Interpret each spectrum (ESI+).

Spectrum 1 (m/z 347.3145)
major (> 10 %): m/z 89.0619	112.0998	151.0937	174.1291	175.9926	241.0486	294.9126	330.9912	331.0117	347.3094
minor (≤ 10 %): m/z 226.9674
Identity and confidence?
Best ion formula, uncertain: C20H43O4+. This scan alone may not settle the call. Observed at 161 s.

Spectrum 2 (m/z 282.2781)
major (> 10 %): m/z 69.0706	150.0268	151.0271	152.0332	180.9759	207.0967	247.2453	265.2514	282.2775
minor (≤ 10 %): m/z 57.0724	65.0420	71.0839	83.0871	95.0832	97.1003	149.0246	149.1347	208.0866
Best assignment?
Best ion formula, uncertain: C18H36NO+. This scan alone may not settle the call. Observed at 160 s.

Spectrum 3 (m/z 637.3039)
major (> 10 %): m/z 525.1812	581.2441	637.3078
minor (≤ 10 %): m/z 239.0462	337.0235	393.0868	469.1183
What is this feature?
Best ion formula, uncertain: C33H51O8P2+. Another ion of the same compound would help confirm this. Observed at 162 s.
Fragment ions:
637.3078 = precursor
581.2441 = C29H43O8P2+ (loss of C4H8)
525.1812 = C25H35O8P2+
469.1183 = C21H27O8P2+
393.0868 = C15H23O8P2+
337.0235 = C11H15O8P2+

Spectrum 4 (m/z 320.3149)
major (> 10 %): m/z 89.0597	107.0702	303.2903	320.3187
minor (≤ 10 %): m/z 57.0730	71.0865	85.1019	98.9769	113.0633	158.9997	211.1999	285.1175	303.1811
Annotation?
[M+NH4]+ of C18H38O3; a weak lead is 2-(2-tetradecoxyethoxy)ethanol, CCCCCCCCCCCCCCOCCOCCO or something close to it. Observed at 165 s.
Fragment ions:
320.3187 = precursor
303.2903 = C18H39O3+ (loss of NH3)
107.0702 = C4H11O3+
71.0865 = C5H11+
Structure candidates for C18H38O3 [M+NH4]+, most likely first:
2-(2-tetradecoxyethoxy)ethanol, CCCCCCCCCCCCCCOCCOCCO 62%
none of these 38%

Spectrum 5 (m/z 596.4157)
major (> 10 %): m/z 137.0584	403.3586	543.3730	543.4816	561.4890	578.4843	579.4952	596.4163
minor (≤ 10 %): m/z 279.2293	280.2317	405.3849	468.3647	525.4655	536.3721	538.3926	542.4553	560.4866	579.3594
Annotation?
Best ion formula, uncertain: C33H58NO8+. Observed at 167 s.

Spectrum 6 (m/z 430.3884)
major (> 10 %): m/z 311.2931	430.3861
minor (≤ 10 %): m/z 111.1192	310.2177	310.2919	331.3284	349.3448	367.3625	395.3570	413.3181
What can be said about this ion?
The ion is C25H52NO4+. This scan alone may not settle the call. Observed at 156 s.
Fragment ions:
430.3861 = precursor
311.2931 = C20H39O2+
Structure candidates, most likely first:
2-[2-[2-(methylamino)ethoxy]ethoxy]ethyl octadecanoate, CCCCCCCCCCCCCCCCCC(=O)OCCOCCOCCNC as [M+H]+ 6%
bis(2-hydroxyethyl)-methyl-(2-octadecanoyloxyethyl)azanium, CCCCCCCCCCCCCCCCCC(=O)OCC[N+](C)(CCO)CCO as [M]+ 4%
none of these 90%

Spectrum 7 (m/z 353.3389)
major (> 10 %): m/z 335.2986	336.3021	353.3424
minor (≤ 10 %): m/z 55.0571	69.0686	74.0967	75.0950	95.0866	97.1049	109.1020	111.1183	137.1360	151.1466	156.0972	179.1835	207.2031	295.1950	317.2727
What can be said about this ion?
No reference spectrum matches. No formula scored well. Small ions: 109.1020 C8H13+, 74.0967 C4H12N+. Observed at 161 s.

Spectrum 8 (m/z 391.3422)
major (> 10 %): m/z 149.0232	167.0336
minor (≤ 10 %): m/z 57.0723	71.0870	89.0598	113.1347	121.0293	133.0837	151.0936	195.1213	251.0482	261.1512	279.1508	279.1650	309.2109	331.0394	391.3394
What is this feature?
The ion is C22H47O5+. Another ion of the same compound would help confirm this. Observed at 155 s.

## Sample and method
Study design: Plasma from patients in an intensive weight management clinic was profiled by untargeted metabolomics. Patients differed in glycemic status (normoglycemic, pre-diabetic, diabetic) and in the presence of neuropathy. The design supports comparing these groups.
Run type: pooled QC
Method: reversed-phase LC-MS QTOF positive mode
Title: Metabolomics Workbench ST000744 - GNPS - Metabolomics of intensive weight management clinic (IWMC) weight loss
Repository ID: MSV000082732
